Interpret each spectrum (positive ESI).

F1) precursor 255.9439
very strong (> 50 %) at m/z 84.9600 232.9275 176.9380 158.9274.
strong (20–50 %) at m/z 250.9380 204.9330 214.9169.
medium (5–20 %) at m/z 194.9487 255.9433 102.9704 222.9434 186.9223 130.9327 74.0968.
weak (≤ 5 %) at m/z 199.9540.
Reads as inorganic or metal-containing ion. RT = 3.4 min

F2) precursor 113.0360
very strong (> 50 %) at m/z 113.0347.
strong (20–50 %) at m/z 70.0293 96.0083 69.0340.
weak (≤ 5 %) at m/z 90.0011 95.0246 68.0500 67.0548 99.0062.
[M+H]+ of C4H4N2O2; best candidate, uncertain: Uracil, O=c1cc[nH]c(=O)[nH]1. RT = 3.2 min.
Possible structures for C4H4N2O2 [M+H]+ (probability): Uracil, O=c1cc[nH]c(=O)[nH]1 52% | not listed 48%
Assigned peaks: 113.0347: precursor | 96.0083: C4H2NO2+ | 95.0246: C4H3N2O+ | 70.0293: C3H4NO+

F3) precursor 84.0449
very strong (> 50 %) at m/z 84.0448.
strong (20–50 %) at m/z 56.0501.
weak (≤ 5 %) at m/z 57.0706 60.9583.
Ion C4H6NO+, likely [M+H]+ of C4H5NO; structure open. A better scan would help confirm this. RT = 3.3 min.
Assigned peaks: 84.0448: precursor | 56.0501: C3H6N+

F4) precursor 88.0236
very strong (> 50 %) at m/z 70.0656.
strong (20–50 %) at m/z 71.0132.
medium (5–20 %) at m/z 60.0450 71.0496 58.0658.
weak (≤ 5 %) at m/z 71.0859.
No annotation. RT = 3.3 min

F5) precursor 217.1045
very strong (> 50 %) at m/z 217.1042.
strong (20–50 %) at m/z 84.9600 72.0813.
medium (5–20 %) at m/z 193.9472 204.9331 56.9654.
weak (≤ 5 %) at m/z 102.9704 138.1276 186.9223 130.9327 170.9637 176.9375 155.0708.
Reads as inorganic or metal-containing ion. A better scan would help confirm this. RT = 3.3 min

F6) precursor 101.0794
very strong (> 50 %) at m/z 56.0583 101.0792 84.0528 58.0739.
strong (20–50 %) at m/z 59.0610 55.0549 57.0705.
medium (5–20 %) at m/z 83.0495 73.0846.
Tentative composition C5H10NO+. The selected precursor is its M+1 isotope peak. RT = 3.4 min

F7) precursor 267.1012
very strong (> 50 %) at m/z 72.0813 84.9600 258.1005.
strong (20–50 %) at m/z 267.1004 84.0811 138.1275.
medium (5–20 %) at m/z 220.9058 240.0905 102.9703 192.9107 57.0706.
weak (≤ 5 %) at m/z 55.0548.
Mass differences fit HCN to 240.0905. Fragments with one fitting formula: 138.1275 C9H16N+, 84.0811 C5H10N+, 72.0813 C4H10N+, 57.0706 C4H9+. RT = 3.4 min

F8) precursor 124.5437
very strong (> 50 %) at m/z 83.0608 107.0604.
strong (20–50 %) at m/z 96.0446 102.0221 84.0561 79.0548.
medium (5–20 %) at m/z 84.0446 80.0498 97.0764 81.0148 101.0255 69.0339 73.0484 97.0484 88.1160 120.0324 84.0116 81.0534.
Unknown. RT = 3.2 min

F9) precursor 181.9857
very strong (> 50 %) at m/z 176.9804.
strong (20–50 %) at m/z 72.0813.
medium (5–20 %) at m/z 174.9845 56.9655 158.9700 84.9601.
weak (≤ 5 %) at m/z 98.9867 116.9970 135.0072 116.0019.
Reads as inorganic or metal-containing ion. RT = 3.3 min

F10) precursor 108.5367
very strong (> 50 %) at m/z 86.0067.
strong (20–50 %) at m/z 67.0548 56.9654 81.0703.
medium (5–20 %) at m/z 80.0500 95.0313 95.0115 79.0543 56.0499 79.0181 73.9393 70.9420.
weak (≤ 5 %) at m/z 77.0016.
Unassigned. RT = 3.3 min

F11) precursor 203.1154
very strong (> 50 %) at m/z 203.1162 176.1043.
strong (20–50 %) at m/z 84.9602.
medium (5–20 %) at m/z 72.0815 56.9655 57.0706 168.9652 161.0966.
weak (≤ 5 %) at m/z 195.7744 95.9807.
Tentative composition C10H16N2NaO+. RT = 3.4 min.
Assigned peaks: 203.1162: precursor | 176.1043: C9H15NNaO+ | 72.0815: C4H10N+ | 57.0706: C4H9+

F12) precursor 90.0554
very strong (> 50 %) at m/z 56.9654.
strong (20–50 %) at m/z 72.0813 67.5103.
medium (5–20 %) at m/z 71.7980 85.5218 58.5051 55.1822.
The ion is C3H8NO2+. A better scan would help confirm this. Much of the strong signal is not assigned to this ion. RT = 3.2 min

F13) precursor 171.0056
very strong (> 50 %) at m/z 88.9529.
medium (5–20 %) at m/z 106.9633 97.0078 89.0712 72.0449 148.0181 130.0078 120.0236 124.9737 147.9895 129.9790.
No annotation. RT = 3.3 min

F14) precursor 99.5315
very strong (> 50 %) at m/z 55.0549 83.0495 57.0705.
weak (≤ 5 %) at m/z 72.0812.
Unassigned. RT = 3.4 min

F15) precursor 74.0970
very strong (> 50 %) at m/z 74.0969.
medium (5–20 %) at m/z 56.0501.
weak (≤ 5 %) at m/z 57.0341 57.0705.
Tentative composition C4H12N+. RT = 3.3 min

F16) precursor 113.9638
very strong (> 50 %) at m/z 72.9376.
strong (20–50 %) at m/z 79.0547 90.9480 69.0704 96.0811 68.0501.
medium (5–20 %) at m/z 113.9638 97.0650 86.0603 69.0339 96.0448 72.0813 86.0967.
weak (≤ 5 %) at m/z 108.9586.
Probably not a sample metabolite as such: iron adduct ion, FeC2H4NO+. RT = 3.2 min

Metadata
MS platform: Q Exactive Plus
Sample: setting: city: Binger; material: backyard soil; method: C18 reverse phase, positive mode, Q Exactive Plus; state: OK; extract: methanol/dichloromethane/ethyl acetate/acetonitrile 1:1:1:1
Title: Universtiy of Oklahoma USA soils 2019
